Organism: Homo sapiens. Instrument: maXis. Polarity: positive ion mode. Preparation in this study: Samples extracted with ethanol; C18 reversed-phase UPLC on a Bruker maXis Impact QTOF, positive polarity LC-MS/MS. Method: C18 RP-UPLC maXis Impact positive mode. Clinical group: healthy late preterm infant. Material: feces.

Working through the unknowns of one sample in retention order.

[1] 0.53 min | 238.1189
70.0667 : 30% <C4H8N+>
98.0609 : 35% <C5H8NO+>
105.0326 : 13% <C7H5O+>
122.0967 : 17% <C8H12N+>
125.0711 : 73% <C6H9N2O+>
153.0634 : 5%
154.0735 : 16%
167.1175 : 55% <C9H15N2O+>
195.1132 : 100% <C10H15N2O2+>
196.1157 : 8%
Call: Best ion formula, uncertain: C11H16N3O3+. (p = 0.68)

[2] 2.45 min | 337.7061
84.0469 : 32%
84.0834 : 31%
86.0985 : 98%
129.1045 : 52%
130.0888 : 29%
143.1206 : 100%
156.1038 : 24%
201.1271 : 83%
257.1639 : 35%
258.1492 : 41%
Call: Low-mass fragments fit 86.0985 C5H12N+. Often a marker: 86.0985 (leucine or isoleucine immonium); isomers are possible. No formula scored well. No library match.

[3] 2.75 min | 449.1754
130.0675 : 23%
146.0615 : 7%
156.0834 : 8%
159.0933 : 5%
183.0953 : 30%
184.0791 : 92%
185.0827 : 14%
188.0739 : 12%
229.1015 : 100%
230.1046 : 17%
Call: Formula candidates: C22H29N2O6S+ (100% of fragment height). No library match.

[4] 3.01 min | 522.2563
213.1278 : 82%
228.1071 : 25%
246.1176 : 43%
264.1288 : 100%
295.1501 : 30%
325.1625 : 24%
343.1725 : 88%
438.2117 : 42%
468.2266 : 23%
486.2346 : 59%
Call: Precursor loses 2 H2O to 486.2346, 3 H2O to 468.2266. Formula candidates: C27H40NO7S+ (97% of fragment height). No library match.

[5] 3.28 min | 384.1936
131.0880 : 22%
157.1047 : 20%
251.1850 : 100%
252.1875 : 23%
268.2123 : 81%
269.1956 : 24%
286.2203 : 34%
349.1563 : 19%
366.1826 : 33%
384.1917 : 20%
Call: Precursor loses H2O to 366.1826, H2O + NH3 to 349.1563. No formula scored well. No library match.

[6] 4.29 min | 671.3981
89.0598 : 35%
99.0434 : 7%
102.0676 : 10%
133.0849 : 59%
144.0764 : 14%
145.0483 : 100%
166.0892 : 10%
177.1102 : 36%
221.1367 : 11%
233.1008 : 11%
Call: Low-mass fragments fit 89.0598 C4H9O2+. Often a marker: 89.0598 (polyethylene glycol unit); isomers are possible. No formula scored well. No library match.

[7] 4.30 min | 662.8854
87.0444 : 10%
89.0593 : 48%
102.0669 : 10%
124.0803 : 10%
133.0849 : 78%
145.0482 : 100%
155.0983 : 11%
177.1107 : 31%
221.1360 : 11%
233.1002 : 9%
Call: Low-mass fragments fit 89.0593 C4H9O2+, 87.0444 C4H7O2+. Often a marker: 89.0593 (polyethylene glycol unit); isomers are possible. No formula scored well. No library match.

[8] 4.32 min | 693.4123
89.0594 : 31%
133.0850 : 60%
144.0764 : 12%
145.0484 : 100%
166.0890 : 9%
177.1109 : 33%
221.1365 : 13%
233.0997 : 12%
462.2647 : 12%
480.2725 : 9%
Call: Low-mass fragments fit 89.0594 C4H9O2+. Often a marker: 89.0594 (polyethylene glycol unit); isomers are possible. No formula scored well. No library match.
